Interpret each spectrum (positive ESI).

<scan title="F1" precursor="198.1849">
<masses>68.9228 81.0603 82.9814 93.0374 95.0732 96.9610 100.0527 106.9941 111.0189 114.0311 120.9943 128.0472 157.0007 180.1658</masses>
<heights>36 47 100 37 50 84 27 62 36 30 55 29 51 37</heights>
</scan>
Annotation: Best ion formula, uncertain: C12H24NO+. This scan alone may not settle the call. Much of the strong signal is not assigned to this ion. RT = 47.7 min Energy setting: 35.

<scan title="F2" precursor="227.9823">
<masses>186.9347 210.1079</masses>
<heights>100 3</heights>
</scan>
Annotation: Reads as inorganic or metal-containing ion. Estimated probability 0.65. RT = 47.5 min Energy setting: 35.

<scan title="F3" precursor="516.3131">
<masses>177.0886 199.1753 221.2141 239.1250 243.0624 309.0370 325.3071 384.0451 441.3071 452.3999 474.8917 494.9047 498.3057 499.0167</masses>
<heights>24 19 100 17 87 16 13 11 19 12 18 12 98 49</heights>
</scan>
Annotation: Candidate ion formulas, none certain: C24H47NNaO9+ 0.21. The spectrum may be mixed. RT = 48.0 min Energy setting: 35.

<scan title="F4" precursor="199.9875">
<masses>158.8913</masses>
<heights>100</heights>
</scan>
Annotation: Reads as inorganic or metal-containing ion. This scan alone may not settle the call. Estimated probability 0.78. RT = 47.4 min Energy setting: 35.

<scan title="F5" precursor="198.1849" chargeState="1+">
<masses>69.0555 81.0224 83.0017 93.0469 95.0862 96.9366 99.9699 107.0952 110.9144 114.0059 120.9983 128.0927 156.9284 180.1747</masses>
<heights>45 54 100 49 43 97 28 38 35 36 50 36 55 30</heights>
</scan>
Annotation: Best ion formula, uncertain: C12H24NO+. Much of the strong signal is not assigned to this ion. RT = 47.7 min Energy setting: 35.

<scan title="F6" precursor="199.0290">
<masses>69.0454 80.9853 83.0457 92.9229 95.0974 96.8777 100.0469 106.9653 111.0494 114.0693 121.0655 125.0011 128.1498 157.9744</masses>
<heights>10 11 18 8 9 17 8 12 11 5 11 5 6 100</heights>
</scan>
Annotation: By mass alone: 121.0655 C8H9O+, 69.0454 C3H5N2+. RT = 47.7 min Energy setting: 35.

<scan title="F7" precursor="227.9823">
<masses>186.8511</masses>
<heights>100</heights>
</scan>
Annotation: Reads as inorganic or metal-containing ion. This scan alone may not settle the call. Estimated probability 0.78. RT = 47.4 min Energy setting: 35.

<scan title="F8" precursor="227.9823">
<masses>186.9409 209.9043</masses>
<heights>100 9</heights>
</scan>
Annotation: Reads as inorganic or metal-containing ion. Estimated probability 0.65. RT = 47.8 min Energy setting: 35.

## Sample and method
MS platform: LTQ-FT (Thermo Fisher Scientific)
This injection: blank injection
Data set: LC-MS analysis of parsley
